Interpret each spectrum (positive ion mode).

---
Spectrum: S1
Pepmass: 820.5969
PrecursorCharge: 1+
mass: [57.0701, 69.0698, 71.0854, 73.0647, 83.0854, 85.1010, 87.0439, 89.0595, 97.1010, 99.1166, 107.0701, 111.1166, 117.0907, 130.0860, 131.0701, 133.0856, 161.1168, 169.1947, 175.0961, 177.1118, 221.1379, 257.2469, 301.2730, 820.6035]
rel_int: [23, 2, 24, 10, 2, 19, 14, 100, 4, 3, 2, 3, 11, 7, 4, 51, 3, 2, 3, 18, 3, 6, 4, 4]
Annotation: C40H86NO15+; most likely C40H82O15 as [M+NH4]+. No structure assigned. RT = 429 s.
Chance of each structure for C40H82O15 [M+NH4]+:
  CCCCCCCCCCCCOCCOCCOCCOCCOCCOCCOCCOCCOCCOCCOCCOCCOCCOCCO (0.42)
  not listed (0.58)
Fragment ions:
  57.0701 C4H9+
  71.0854 C5H11+
  73.0647 C4H9O+
  85.1010 C6H13+
  87.0439 C4H7O2+
  89.0595 C4H9O2+
  117.0907 C6H13O2+
  131.0701 C6H11O3+
  133.0856 C6H13O3+
  177.1118 C8H17O4+
  257.2469 C16H33O2+
  820.6035 C40H86NO15+ precursor

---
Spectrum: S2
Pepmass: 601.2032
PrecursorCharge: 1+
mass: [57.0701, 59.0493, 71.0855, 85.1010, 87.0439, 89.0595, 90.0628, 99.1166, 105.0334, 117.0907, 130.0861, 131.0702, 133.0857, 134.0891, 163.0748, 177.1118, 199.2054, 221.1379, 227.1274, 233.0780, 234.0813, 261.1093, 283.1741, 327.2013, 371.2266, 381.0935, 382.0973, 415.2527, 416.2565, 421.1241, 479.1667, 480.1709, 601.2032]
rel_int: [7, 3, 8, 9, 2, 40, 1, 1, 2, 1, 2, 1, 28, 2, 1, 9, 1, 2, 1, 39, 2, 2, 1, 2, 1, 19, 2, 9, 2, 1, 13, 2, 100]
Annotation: C32H34NaO10+; most likely C32H34O10 as [M+Na]+. No structure assigned. Another ion of the same compound would help confirm this. RT = 431 s.
Fragment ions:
  57.0701 C4H9+
  59.0493 C3H7O+
  71.0855 C5H11+
  85.1010 C6H13+
  87.0439 C4H7O2+
  89.0595 C4H9O2+
  105.0334 C7H5O+
  133.0857 C6H13O3+
  177.1118 C8H17O4+
  221.1379 C10H21O5+
  233.0780 C11H14NaO4+
  381.0935 C19H18NaO7+
  479.1667 C25H28NaO8+
  601.2032 C32H34NaO10+ precursor

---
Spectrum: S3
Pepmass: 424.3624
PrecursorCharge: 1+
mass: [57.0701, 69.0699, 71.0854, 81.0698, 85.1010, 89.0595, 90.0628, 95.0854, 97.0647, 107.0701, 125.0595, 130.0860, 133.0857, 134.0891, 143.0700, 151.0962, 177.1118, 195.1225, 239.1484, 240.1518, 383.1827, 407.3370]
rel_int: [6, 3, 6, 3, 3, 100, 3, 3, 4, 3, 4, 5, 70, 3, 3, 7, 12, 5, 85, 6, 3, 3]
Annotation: Likely Laureth-5, CCCCCCCCCCCCOCCOCCOCCOCCOCCO or a close isomer (C22H46O6, [M+NH4]+). Likely class: Organooxygen compounds. RT = 432 s.
Chance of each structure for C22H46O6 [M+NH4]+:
  Laureth-5, CCCCCCCCCCCCOCCOCCOCCOCCOCCO (0.78)
  not listed (0.22)
Fragment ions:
  57.0701 C4H9+
  71.0854 C5H11+
  151.0962 C6H15O4+
  195.1225 C8H19O5+
  239.1484 C10H23O6+

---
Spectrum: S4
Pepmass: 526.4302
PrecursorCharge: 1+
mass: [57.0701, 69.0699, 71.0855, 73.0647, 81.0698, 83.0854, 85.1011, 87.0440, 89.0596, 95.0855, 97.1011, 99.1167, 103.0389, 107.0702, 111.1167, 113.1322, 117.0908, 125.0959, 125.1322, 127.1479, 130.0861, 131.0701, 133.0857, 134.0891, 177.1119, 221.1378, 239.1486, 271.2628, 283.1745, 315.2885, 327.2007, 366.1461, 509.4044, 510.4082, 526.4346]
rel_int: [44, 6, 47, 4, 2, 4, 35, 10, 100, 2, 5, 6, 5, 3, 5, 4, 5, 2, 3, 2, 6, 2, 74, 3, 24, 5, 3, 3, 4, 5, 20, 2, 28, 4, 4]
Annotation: Tentatively CCCCCCCCCCCCCOCCOCCOCCOCCOCCOCCOCCO or a related isomer (C27H56O8, [M+NH4]+). RT = 432 s.
Chance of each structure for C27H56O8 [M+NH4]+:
  CCCCCCCCCCCCCOCCOCCOCCOCCOCCOCCOCCO (0.67)
  CC(C)CCCCCCCCCCOCCOCCOCCOCCOCCOCCOCCO (0.04)
  not listed (0.29)
Fragment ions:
  57.0701 C4H9+
  69.0699 C5H9+
  71.0855 C5H11+
  83.0854 C6H11+
  85.1011 C6H13+
  87.0440 C4H7O2+
  97.1011 C7H13+
  99.1167 C7H15+
  103.0389 C4H7O3+
  111.1167 C8H15+
  113.1322 C8H17+
  117.0908 C6H13O2+
  327.2007 C14H31O8+
  509.4044 C27H57O8+
  526.4346 C27H60NO8+ precursor

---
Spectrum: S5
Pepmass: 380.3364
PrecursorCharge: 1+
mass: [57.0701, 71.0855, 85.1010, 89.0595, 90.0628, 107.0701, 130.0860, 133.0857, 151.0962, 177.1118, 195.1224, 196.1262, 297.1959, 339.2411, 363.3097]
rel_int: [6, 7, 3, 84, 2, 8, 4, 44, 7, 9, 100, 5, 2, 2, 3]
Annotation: Tentatively 3,6,9,12-Tetraoxatetracosan-1-ol, CCCCCCCCCCCCOCCOCCOCCOCCO or a related isomer (C20H42O5, [M+NH4]+). Likely class: Organooxygen compounds. RT = 433 s.
Chance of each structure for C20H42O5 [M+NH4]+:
  3,6,9,12-Tetraoxatetracosan-1-ol, CCCCCCCCCCCCOCCOCCOCCOCCO (0.69)
  2-[2-[2-(2-dodecan-2-yloxyethoxy)ethoxy]ethoxy]ethanol, CCCCCCCCCCC(C)OCCOCCOCCOCCO (0.09)
  2-[2-[2-(2-dodecan-3-yloxyethoxy)ethoxy]ethoxy]ethanol, CCCCCCCCCC(CC)OCCOCCOCCOCCO (0.06)
  not listed (0.16)
Fragment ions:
  57.0701 C4H9+
  71.0855 C5H11+
  107.0701 C4H11O3+
  151.0962 C6H15O4+
  195.1224 C8H19O5+

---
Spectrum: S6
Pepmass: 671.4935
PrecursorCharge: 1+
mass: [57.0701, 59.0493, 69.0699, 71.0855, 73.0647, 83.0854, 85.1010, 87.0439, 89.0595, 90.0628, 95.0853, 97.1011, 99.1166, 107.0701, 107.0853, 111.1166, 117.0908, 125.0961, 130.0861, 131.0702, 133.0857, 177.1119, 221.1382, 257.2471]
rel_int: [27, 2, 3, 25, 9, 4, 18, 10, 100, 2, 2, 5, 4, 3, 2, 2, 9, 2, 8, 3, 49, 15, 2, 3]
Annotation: Tentatively CCCCCCCCCCCCOCCOCCOCCOCCOCCOCCOCCOCCOCCOCCOCCO or a related isomer (C34H70O12, [M+H]+). RT = 433 s.
Chance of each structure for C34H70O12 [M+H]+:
  CCCCCCCCCCCCOCCOCCOCCOCCOCCOCCOCCOCCOCCOCCOCCO (0.51)
  not listed (0.49)
Fragment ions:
  57.0701 C4H9+
  71.0855 C5H11+
  73.0647 C4H9O+
  85.1010 C6H13+
  87.0439 C4H7O2+
  89.0595 C4H9O2+
  97.1011 C7H13+
  117.0908 C6H13O2+
  133.0857 C6H13O3+
  177.1119 C8H17O4+

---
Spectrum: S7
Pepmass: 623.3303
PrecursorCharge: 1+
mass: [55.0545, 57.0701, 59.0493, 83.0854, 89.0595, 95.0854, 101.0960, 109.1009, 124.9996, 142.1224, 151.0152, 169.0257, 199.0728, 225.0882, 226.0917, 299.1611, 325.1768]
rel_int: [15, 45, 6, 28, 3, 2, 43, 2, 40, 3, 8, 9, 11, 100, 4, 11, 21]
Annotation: Small ions: 101.0960 C6H13O+, 83.0854 C6H11+, 59.0493 C3H7O+, 57.0701 C4H9+, 55.0545 C4H7+. RT = 434 s

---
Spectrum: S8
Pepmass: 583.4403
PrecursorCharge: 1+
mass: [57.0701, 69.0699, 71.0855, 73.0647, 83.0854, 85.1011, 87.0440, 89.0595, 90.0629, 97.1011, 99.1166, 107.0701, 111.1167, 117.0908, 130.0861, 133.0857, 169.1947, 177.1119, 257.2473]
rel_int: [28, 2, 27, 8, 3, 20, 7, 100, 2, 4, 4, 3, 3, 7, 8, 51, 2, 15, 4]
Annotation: Likely Polidocanol, CCCCCCCCCCCCOCCOCCOCCOCCOCCOCCOCCOCCOCCO or a close isomer (C30H62O10, [M+H]+). Likely class: Organooxygen compounds. RT = 434 s.
Chance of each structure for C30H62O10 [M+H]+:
  Polidocanol, CCCCCCCCCCCCOCCOCCOCCOCCOCCOCCOCCOCCOCCO (0.86)
  not listed (0.14)
Fragment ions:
  57.0701 C4H9+
  71.0855 C5H11+
  73.0647 C4H9O+
  85.1011 C6H13+
  87.0440 C4H7O2+
  89.0595 C4H9O2+
  97.1011 C7H13+
  117.0908 C6H13O2+
  133.0857 C6H13O3+
  177.1119 C8H17O4+

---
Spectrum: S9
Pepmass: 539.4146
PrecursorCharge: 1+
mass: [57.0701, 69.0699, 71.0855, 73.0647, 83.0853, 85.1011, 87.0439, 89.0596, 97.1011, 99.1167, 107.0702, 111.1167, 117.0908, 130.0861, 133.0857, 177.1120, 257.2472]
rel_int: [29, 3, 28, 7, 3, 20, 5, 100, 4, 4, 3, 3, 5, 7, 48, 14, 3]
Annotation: Likely Octaethylene glycol monododecyl ether, CCCCCCCCCCCCOCCOCCOCCOCCOCCOCCOCCOCCO or a close isomer (C28H58O9, [M+H]+). Likely class: Organooxygen compounds. RT = 437 s.
Chance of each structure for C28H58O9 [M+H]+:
  Octaethylene glycol monododecyl ether, CCCCCCCCCCCCOCCOCCOCCOCCOCCOCCOCCOCCO (0.71)
  not listed (0.29)
Fragment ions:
  57.0701 C4H9+
  71.0855 C5H11+
  73.0647 C4H9O+
  85.1011 C6H13+
  87.0439 C4H7O2+
  89.0596 C4H9O2+
  97.1011 C7H13+
  117.0908 C6H13O2+
  133.0857 C6H13O3+
  177.1120 C8H17O4+

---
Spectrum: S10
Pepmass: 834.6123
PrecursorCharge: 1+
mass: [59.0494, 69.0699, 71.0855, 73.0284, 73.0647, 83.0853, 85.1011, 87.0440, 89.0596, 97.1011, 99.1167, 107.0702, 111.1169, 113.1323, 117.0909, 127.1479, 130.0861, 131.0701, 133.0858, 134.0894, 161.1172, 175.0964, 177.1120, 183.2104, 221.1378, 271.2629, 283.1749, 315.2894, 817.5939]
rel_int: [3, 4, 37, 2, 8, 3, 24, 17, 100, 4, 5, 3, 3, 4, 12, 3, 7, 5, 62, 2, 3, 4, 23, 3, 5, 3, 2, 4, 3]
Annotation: Tentatively CCCCCCCCCCCCCOCCOCCOCCOCCOCCOCCOCCOCCOCCOCCOCCOCCOCCOCCO or a related isomer (C41H84O15, [M+NH4]+). RT = 437 s.
Chance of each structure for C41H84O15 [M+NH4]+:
  CCCCCCCCCCCCCOCCOCCOCCOCCOCCOCCOCCOCCOCCOCCOCCOCCOCCOCCO (0.37)
  CC(C)CCCCCCCCCCOCCOCCOCCOCCOCCOCCOCCOCCOCCOCCOCCOCCOCCOCCO (0.05)
  not listed (0.58)
Fragment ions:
  69.0699 C5H9+
  71.0855 C5H11+
  73.0647 C4H9O+
  85.1011 C6H13+
  87.0440 C4H7O2+
  89.0596 C4H9O2+
  99.1167 C7H15+
  117.0909 C6H13O2+
  131.0701 C6H11O3+
  133.0858 C6H13O3+
  177.1120 C8H17O4+
  221.1378 C10H21O5+
  315.2894 C19H39O3+

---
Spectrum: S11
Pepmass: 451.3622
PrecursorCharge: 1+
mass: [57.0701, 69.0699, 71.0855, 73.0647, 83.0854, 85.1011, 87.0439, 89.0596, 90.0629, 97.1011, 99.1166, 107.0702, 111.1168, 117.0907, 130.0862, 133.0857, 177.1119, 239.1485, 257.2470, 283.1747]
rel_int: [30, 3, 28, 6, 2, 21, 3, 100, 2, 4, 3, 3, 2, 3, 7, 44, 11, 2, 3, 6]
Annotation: Tentatively Hexaethylene glycol monododecyl ether, CCCCCCCCCCCCOCCOCCOCCOCCOCCOCCO or a related isomer (C24H50O7, [M+H]+). Likely class: Organooxygen compounds. RT = 438 s.
Chance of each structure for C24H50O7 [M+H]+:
  Hexaethylene glycol monododecyl ether, CCCCCCCCCCCCOCCOCCOCCOCCOCCOCCO (0.55)
  not listed (0.45)
Fragment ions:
  57.0701 C4H9+
  71.0855 C5H11+
  73.0647 C4H9O+
  85.1011 C6H13+
  283.1747 C12H27O7+

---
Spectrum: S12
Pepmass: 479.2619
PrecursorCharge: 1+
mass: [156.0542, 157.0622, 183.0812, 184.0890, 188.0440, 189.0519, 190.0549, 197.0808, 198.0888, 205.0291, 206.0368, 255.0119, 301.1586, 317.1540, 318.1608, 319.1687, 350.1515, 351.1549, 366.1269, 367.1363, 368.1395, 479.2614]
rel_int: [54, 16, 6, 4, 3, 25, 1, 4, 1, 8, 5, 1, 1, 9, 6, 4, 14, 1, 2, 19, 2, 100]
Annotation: C25H44NaO3S2+; most likely C25H44O3S2 as [M+Na]+. No structure assigned. Another ion of the same compound would help confirm this. RT = 439 s.
Fragment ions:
  157.0622 C9H10NaO+
  189.0519 C9H10NaO3+
  205.0291 C9H10NaO2S+
  317.1540 C17H26NaO2S+
  318.1608 C17H27NaO2S+•
  319.1687 C17H28NaO2S+
  367.1363 C17H28NaO3S2+
  479.2614 C25H44NaO3S2+ precursor

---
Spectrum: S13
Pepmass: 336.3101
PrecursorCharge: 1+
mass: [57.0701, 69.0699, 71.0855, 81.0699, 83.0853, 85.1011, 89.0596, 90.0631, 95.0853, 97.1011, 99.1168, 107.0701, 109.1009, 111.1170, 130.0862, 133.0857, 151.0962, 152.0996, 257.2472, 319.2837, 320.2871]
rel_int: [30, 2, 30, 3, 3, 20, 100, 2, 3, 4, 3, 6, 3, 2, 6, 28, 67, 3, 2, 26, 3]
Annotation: Likely Triethylene Glycol Monododecyl Ether, CCCCCCCCCCCCOCCOCCOCCO or a close isomer (C18H38O4, [M+NH4]+). Likely class: Organooxygen compounds. RT = 439 s.
Chance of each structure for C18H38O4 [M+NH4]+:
  Triethylene Glycol Monododecyl Ether, CCCCCCCCCCCCOCCOCCOCCO (0.79)
  2-[2-[2-(10-methylundecoxy)ethoxy]ethoxy]ethanol, CC(C)CCCCCCCCCOCCOCCOCCO (0.03)
  not listed (0.18)
Fragment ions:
  57.0701 C4H9+
  71.0855 C5H11+
  85.1011 C6H13+
  107.0701 C4H11O3+
  151.0962 C6H15O4+
  319.2837 C18H39O4+

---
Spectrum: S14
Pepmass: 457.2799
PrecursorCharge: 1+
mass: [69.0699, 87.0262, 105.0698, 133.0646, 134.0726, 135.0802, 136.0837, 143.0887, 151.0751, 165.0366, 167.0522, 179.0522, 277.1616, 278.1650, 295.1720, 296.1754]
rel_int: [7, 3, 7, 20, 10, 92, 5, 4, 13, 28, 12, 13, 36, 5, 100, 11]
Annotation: C25H45O3S2+; most likely C25H44O3S2 as [M+H]+. No structure assigned. RT = 439 s.
Fragment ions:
  69.0699 C5H9+
  105.0698 C8H9+
  133.0646 C9H9O+
  134.0726 C9H10O+•
  135.0802 C9H11O+
  151.0751 C9H11O2+
  165.0366 C9H9OS+
  167.0522 C9H11OS+
  179.0522 C10H11OS+
  277.1616 C17H25OS+
  295.1720 C17H27O2S+

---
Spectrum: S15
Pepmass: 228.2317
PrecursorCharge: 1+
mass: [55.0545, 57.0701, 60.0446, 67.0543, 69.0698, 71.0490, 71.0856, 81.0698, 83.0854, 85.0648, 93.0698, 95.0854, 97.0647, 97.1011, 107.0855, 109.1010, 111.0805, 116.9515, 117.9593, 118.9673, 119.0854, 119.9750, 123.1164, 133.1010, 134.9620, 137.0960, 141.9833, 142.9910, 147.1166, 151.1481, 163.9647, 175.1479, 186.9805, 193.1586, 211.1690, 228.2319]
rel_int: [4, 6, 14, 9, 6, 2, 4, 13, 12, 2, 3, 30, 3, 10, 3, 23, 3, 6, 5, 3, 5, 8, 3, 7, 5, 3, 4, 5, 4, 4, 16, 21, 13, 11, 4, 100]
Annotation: Ion formula probably C14H30NO+. RT = 441 s.
Chance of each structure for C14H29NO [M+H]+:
  N-dodecylacetamide, CCCCCCCCCCCCNC(C)=O (0.07)
  Tetradecanamide, CCCCCCCCCCCCCC(N)=O (0.04)
  not listed (0.89)
Fragment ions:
  55.0545 C4H7+
  57.0701 C4H9+
  60.0446 C2H6NO+
  67.0543 C5H7+
  69.0698 C5H9+
  71.0490 C4H7O+
  71.0856 C5H11+
  81.0698 C6H9+
  83.0854 C6H11+
  85.0648 C5H9O+
  93.0698 C7H9+
  95.0854 C7H11+
  97.0647 C6H9O+
  97.1011 C7H13+
  107.0855 C8H11+
  109.1010 C8H13+
  111.0805 C7H11O+
  123.1164 C9H15+
  151.1481 C11H19+
  228.2319 C14H30NO+ precursor

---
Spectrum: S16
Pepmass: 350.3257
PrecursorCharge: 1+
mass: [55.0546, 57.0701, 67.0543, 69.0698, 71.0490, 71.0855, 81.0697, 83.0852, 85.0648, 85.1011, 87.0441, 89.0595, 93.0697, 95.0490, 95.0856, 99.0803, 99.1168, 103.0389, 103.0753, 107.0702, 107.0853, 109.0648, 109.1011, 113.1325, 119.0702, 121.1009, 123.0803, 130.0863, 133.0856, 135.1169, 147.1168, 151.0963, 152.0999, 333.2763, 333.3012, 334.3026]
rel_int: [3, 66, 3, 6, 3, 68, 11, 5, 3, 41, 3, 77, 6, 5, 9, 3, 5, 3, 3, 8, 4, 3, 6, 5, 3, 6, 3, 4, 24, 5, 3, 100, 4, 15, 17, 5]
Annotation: Tentatively 2-[2-(2-tridecoxyethoxy)ethoxy]ethanol, CCCCCCCCCCCCCOCCOCCOCCO or a related isomer (C19H40O4, [M+NH4]+). Likely class: Organooxygen compounds. RT = 441 s.
Chance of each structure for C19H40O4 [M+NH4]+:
  2-[2-(2-tridecoxyethoxy)ethoxy]ethanol, CCCCCCCCCCCCCOCCOCCOCCO (0.56)
  2-[2-[2-(11-methyldodecoxy)ethoxy]ethoxy]ethanol, CC(C)CCCCCCCCCCOCCOCCOCCO (0.07)
  not listed (0.37)
Fragment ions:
  57.0701 C4H9+
  69.0698 C5H9+
  71.0855 C5H11+
  81.0697 C6H9+
  83.0852 C6H11+
  85.1011 C6H13+
  93.0697 C7H9+
  95.0490 C6H7O+
  95.0856 C7H11+
  99.1168 C7H15+
  107.0702 C4H11O3+
  107.0853 C8H11+
  109.1011 C8H13+
  113.1325 C8H17+
  121.1009 C9H13+
  135.1169 C10H15+
  151.0963 C6H15O4+

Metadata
Source given for the study: built environment
Mass spectrometer: Q Exactive
Preparation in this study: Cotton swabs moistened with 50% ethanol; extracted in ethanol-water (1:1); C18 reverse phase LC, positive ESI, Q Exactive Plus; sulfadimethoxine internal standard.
Run details: surface location: elevatorFloor; material: cloth surface swab; setting: teaching building; extract: 50% ethanol; method: C18 positive ESI Q Exactive Plus
Data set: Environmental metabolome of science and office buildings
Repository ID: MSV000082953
